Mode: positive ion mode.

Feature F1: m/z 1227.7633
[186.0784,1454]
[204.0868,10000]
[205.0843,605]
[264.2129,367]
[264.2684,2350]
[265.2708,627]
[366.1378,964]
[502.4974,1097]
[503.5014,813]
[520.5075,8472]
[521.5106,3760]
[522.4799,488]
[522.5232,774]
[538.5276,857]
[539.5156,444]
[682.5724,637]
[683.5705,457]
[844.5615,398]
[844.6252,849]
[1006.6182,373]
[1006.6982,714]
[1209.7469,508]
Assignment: [M+H]+ of C60H110N2O23; a weak lead is CCCCCCCCCCCCCC=CC(O)C(COC1OC(CO)C(OC2OC(COC3OC(CO)C(O)C(O)C3NC(C)=O)C(O)C(OC3OC(CO)C(O)C(O)C3O)C2O)C(O)C1O)NC(=O)CCCCCCCCCCCCCCC or something close to it. Class: Sphingolipids. Estimated probability 0.52. Retention 473 s.
Fragment ions: 1209.7469: C60H109N2O22+ (H2O lost) | 1006.6982: C53H100NO16+ | 502.4974: C34H64NO+ | 366.1378: C14H24NO10+ | 264.2684: C18H34N+ | 205.0843: C12H13O3+ | 204.0868: C8H14NO5+ | 186.0784: C11H10N2O+•

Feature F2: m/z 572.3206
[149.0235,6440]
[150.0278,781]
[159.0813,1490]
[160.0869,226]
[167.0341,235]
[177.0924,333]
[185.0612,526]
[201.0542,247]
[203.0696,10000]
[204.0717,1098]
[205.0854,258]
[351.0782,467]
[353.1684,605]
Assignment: Likely formula C32H42O8 ([M+NH4]+, ion C32H46NO8+). This ion alone may not settle the call. Estimated probability 0.85. Retention 462 s.
Fragment ions: 203.0696: C12H11O3+ | 159.0813: C11H11O+ | 149.0235: C8H5O3+

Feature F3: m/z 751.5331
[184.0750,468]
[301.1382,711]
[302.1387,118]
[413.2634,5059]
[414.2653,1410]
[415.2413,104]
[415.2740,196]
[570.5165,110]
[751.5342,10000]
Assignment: Tentative composition C42H76N2O7P+. This scan alone may not settle the call. Retention 495 s.

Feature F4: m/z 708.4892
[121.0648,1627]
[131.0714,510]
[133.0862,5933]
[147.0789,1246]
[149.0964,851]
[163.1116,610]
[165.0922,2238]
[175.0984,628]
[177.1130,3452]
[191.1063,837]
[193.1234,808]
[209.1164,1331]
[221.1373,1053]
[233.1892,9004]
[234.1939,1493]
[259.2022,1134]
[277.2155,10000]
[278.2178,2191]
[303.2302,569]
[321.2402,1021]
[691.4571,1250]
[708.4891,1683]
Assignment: Likely formula C36H66O12 ([M+NH4]+, ion C36H70NO12+). Estimated probability 0.89. Retention 372 s.
Chance of each structure for C36H66O12 [M+NH4]+: 0.44 Octoxynol-11, CC(C)(C)CC(C)(C)c1ccc(OCCOCCOCCOCCOCCOCCOCCOCCOCCOCCOCCO)cc1 | 0.20 CCCCCCCCc1ccc(OCCOCCOCCOCCOCCOCCOCCOCCOCCOCCOCCO)cc1 | 0.36 none of these
Fragment ions: 708.4891: precursor | 691.4571: C36H67O12+ (NH3 lost) | 321.2402: C20H33O3+ | 303.2302: C20H31O2+ | 277.2155: C18H29O2+ | 233.1892: C16H25O+ | 221.1373: C10H21O5+ | 209.1164: C12H17O3+ | 193.1234: C12H17O2+ | 191.1063: C12H15O2+ | 177.1130: C8H17O4+ | 163.1116: C11H15O+ | 149.0964: C10H13O+ | 147.0789: C10H11O+ | 133.0862: C6H13O3+ | 121.0648: C8H9O+

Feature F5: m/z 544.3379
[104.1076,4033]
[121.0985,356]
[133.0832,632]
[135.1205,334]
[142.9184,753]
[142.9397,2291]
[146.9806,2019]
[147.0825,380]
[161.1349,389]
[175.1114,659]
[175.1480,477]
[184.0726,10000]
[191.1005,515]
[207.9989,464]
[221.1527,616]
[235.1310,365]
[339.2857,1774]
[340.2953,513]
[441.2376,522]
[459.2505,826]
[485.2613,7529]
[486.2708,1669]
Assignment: Tentative composition C26H52NNaO7P+. Class: Glycerophospholipids. Estimated probability 0.61. Retention 368 s.
Fragment ions: 485.2613: C23H43NaO7P+ (C3H9N lost) | 441.2376: C21H39NaO6P+ (C5H13NO lost) | 339.2857: C19H40NaO3+ | 221.1527: C14H21O2+ | 175.1480: C13H19+ | 175.1114: C12H15O+ | 146.9806: C2H5NaO4P+ | 104.1076: C5H14NO+

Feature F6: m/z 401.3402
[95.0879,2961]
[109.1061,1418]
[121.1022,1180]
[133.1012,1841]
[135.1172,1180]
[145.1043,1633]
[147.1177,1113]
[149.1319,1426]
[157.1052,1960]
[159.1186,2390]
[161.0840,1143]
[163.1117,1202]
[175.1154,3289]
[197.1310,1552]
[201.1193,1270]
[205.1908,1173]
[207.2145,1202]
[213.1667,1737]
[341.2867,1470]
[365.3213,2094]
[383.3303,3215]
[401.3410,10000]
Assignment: The ion is C27H45O2+. Retention 482 s.

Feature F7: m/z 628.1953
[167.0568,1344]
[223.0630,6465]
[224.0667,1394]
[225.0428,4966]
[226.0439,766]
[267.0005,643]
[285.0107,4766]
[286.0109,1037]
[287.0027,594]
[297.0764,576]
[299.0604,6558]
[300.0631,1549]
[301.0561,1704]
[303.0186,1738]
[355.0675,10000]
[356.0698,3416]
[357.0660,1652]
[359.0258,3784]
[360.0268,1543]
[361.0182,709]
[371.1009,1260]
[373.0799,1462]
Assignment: Likely siloxane background ion. Estimated probability 0.95. Retention 488 s.

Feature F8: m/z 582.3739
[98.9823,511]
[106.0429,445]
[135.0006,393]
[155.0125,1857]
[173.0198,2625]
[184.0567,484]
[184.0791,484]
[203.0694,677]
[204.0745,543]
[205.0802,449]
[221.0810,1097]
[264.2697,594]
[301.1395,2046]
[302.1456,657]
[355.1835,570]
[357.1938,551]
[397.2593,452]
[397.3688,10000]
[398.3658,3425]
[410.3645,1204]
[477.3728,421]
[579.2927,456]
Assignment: Likely the lipid LPS 22:0 (C28H56NO9P, [M+H]+). Estimated probability 0.78. Retention 474 s.
Fragment ions: 477.3728: C26H54O5P+ (C2H3NO4 lost) | 410.3645: C25H48NO3+ (C3H9O6P lost) | 397.3688: C25H49O3+ (C3H8NO6P lost) | 301.1395: C11H26O7P+ | 264.2697: C18H34N+ | 221.0810: C12H13O4+ | 203.0694: C12H11O3+ | 173.0198: C3H10O6P+

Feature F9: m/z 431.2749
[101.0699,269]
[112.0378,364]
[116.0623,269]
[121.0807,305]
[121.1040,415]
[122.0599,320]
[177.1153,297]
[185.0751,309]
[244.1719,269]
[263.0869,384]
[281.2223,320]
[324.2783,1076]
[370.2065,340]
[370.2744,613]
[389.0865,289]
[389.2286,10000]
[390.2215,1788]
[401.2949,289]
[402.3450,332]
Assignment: Tentative composition C24H40NaO5+. Estimated probability 0.69. Retention 450 s.
Fragment ions: 389.2286: C21H34NaO5+ (C3H6 lost)

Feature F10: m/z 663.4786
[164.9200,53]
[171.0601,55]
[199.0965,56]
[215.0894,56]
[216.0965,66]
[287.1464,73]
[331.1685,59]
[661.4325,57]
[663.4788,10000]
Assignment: Tentative composition C37H68NaO8+. This scan alone may not settle the call. Estimated probability 0.73. Retention 496 s.
Fragment ions: 663.4788: precursor | 199.0965: C10H15O4+

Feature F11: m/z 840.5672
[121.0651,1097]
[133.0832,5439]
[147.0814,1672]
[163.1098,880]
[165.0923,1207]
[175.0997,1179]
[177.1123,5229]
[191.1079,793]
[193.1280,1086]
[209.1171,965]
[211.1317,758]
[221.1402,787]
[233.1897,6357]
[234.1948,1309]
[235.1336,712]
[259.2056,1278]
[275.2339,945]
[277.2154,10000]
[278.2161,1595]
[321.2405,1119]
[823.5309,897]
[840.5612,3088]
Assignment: Likely formula C42H78O15 ([M+NH4]+, ion C42H82NO15+). Estimated probability 0.87. Retention 371 s.
Chance of each structure for C42H78O15 [M+NH4]+: 0.45 Triton X-100.14, CC(C)(C)CC(C)(C)c1ccc(OCCOCCOCCOCCOCCOCCOCCOCCOCCOCCOCCOCCOCCOCCO)cc1 | 0.15 CCCCCCCCc1ccc(OCCOCCOCCOCCOCCOCCOCCOCCOCCOCCOCCOCCOCCOCCO)cc1 | 0.40 none of these
Fragment ions: 840.5612: precursor | 321.2405: C20H33O3+ | 277.2154: C18H29O2+ | 259.2056: C18H27O+ | 235.1336: C14H19O3+ | 233.1897: C16H25O+ | 211.1317: C12H19O3+ | 209.1171: C12H17O3+ | 177.1123: C8H17O4+ | 175.0997: C11H13NO+• | 147.0814: C10H11O+ | 121.0651: C8H9O+

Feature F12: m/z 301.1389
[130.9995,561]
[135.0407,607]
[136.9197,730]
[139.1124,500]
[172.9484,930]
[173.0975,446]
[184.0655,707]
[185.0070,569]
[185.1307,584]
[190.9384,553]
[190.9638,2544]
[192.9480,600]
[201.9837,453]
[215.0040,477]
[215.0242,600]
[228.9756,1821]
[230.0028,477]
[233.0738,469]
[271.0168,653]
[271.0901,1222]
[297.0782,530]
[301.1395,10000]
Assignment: Tentative composition C16H22NaO4+. This scan alone may not settle the call. Retention 382 s.

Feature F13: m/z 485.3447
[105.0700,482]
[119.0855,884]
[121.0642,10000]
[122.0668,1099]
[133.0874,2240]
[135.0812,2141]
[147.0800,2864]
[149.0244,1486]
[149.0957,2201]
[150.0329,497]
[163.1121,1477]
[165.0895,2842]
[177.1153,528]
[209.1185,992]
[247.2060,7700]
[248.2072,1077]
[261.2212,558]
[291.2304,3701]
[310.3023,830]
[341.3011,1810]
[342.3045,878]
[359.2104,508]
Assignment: [M+H]+ of C27H48O7; a weak lead is CCCCCCCCCc1ccc(OCCOCCOCCOCCOCCOCCO)cc1 or something close to it. Class: Phenol ethers. Estimated probability 0.52. Retention 396 s.
Chance of each structure for C27H48O7 [M+H]+: 0.44 CCCCCCCCCc1ccc(OCCOCCOCCOCCOCCOCCO)cc1 | 0.11 CCCCCCC(C)(C)c1ccc(OCCOCCOCCOCCOCCOCCO)cc1 | 0.09 CCCCCCCCCc1ccccc1OCCOCCOCCOCCOCCOCCO | 0.05 CCC(C)CCC(CC)c1ccc(OCCOCCOCCOCCOCCOCCO)cc1 | 0.31 none of these
Fragment ions: 291.2304: C19H31O2+ (C8H18O5 lost) | 261.2212: C18H29O+ | 247.2060: C17H27O+ | 165.0895: C10H13O2+ | 163.1121: C11H15O+ | 149.0957: C10H13O+ | 147.0800: C10H11O+ | 135.0812: C9H11O+ | 121.0642: C8H9O+ | 119.0855: C9H11+ | 105.0700: C8H9+

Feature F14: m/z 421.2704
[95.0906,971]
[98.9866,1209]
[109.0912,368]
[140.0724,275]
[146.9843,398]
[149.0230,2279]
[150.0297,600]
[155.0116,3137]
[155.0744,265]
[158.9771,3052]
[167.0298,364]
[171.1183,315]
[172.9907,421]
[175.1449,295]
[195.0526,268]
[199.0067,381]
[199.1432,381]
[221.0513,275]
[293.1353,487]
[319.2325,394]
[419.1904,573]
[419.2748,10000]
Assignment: Tentative composition C21H42O6P+. This scan alone may not settle the call. Some main peaks are unassigned, so the spectrum may be mixed. Retention 439 s.

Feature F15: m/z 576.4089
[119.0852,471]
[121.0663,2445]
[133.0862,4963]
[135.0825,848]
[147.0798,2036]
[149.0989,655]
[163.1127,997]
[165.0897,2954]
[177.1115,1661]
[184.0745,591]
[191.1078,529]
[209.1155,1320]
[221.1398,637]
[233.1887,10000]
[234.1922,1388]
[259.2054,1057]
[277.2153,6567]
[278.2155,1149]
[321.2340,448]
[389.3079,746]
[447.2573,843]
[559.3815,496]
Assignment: Tentatively Anapoe-X-114, CC(C)(C)CC(C)(C)c1ccc(OCCOCCOCCOCCOCCOCCOCCOCCO)cc1 (C30H54O9, [M+NH4]+). Estimated probability 0.57. Retention 374 s.
Chance of each structure for C30H54O9 [M+NH4]+: 0.57 Anapoe-X-114, CC(C)(C)CC(C)(C)c1ccc(OCCOCCOCCOCCOCCOCCOCCOCCO)cc1 | 0.43 none of these
Fragment ions: 559.3815: C30H55O9+ (NH3 lost) | 447.2573: C22H39O9+ (C8H19N lost) | 277.2153: C18H29O2+ | 259.2054: C18H27O+ | 233.1887: C16H25O+ | 209.1155: C12H17O3+ | 191.1078: C12H15O2+ | 184.0745: C12H10NO+ | 177.1115: C8H17O4+ | 165.0897: C10H13O2+ | 163.1127: C11H15O+ | 147.0798: C10H11O+ | 133.0862: C6H13O3+ | 119.0852: C9H11+

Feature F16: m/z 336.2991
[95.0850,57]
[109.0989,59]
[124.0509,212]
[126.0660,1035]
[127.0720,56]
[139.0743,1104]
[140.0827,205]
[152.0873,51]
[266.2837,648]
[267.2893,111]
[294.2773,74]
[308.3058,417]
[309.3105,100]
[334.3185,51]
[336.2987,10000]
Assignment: Likely formula C20H37N3O ([M+H]+, ion C20H38N3O+). Estimated probability 0.76. Retention 371 s.
Fragment ions: 336.2987: precursor | 308.3058: C19H38N3+ (CO lost) | 294.2773: C19H36NO+ (CH2N2 lost) | 266.2837: C18H36N+ (C2H2N2O lost) | 140.0827: C6H10N3O+ (C14H28 lost) | 139.0743: C6H9N3O+• | 126.0660: C5H8N3O+ | 124.0509: C5H6N3O+ | 95.0850: C7H11+

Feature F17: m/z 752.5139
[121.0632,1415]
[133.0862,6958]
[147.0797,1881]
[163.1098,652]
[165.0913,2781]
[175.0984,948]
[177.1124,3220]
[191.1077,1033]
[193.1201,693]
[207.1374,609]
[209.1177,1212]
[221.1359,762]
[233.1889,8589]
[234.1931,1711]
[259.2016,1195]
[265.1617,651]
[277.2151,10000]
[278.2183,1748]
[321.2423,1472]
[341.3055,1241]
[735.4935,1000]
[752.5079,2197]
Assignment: [M+NH4]+ of C38H70O13; a weak lead is CC(C)(C)CC(C)(C)c1ccc(OCCOCCOCCOCCOCCOCCOCCOCCOCCOCCOCCOCCO)cc1 or something close to it. Estimated probability 0.51. Retention 376 s.
Chance of each structure for C38H70O13 [M+NH4]+: 0.42 CC(C)(C)CC(C)(C)c1ccc(OCCOCCOCCOCCOCCOCCOCCOCCOCCOCCOCCOCCO)cc1 | 0.17 CCCCCCCCc1ccc(OCCOCCOCCOCCOCCOCCOCCOCCOCCOCCOCCOCCO)cc1 | 0.41 none of these
Fragment ions: 752.5079: precursor | 341.3055: C21H41O3+ | 321.2423: C20H33O3+ | 277.2151: C18H29O2+ | 233.1889: C16H25O+ | 209.1177: C12H17O3+ | 207.1374: C13H19O2+ | 191.1077: C12H15O2+ | 177.1124: C8H17O4+ | 165.0913: C10H13O2+ | 147.0797: C10H11O+ | 133.0862: C6H13O3+

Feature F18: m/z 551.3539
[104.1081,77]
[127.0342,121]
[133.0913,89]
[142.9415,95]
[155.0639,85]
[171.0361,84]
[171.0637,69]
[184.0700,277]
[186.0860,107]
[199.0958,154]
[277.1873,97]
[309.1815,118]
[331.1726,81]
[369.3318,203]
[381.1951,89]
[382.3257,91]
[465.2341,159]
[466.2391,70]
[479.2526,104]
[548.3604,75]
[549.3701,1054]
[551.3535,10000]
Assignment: No confident match or formula. Retention 438 s.

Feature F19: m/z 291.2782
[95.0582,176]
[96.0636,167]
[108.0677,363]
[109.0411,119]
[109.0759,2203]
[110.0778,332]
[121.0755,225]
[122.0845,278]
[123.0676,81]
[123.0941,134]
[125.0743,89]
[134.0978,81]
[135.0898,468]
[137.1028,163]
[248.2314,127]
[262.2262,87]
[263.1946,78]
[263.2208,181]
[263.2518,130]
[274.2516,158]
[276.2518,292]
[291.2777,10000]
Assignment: The ion is C19H35N2+. This scan alone may not settle the call. Estimated probability 0.96. Retention 491 s.
Fragment ions: 291.2777: precursor | 274.2516: C19H32N+ (NH3 lost) | 122.0845: C7H10N2+• | 121.0755: C7H9N2+ (C12H26 lost) | 109.0759: C6H9N2+ (C13H26 lost) | 108.0677: C6H8N2+•

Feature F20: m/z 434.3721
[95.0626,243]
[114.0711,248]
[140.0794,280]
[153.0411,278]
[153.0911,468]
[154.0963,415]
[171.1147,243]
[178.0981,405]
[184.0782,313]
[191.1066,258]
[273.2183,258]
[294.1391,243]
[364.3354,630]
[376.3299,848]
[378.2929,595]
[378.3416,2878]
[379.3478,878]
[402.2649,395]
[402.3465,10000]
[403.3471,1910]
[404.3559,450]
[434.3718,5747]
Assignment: Precursor loses CH4O to 402.3465. Formula candidates: C26H48N3O2+ 0.12. Retention 417 s.

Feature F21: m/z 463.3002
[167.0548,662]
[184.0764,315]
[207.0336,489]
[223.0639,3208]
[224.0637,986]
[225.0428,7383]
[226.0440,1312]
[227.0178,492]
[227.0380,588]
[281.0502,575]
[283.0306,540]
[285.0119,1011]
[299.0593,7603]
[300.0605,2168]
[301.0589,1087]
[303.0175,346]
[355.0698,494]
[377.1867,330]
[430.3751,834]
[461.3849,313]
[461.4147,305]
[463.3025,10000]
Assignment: Likely siloxane background ion. Estimated probability 0.95. Retention 424 s.

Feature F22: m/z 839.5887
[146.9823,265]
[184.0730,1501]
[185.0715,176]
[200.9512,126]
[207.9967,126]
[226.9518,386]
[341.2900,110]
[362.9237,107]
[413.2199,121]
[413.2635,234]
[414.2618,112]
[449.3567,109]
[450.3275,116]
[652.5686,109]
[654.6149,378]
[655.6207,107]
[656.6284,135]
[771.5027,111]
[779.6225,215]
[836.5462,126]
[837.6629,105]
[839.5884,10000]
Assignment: Likely formula C46H80NO9P ([M+NH4]+, ion C46H84N2O9P+). Estimated probability 0.76. Retention 494 s.
Fragment ions: 839.5884: precursor | 654.6149: C44H80NO2+ (C2H4NO7P lost) | 652.5686: C43H74NO3+ (C3H10NO6P lost) | 184.0730: C5H15NO4P+

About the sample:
Source given for the study: animalia
Instrument: maXis
Preparation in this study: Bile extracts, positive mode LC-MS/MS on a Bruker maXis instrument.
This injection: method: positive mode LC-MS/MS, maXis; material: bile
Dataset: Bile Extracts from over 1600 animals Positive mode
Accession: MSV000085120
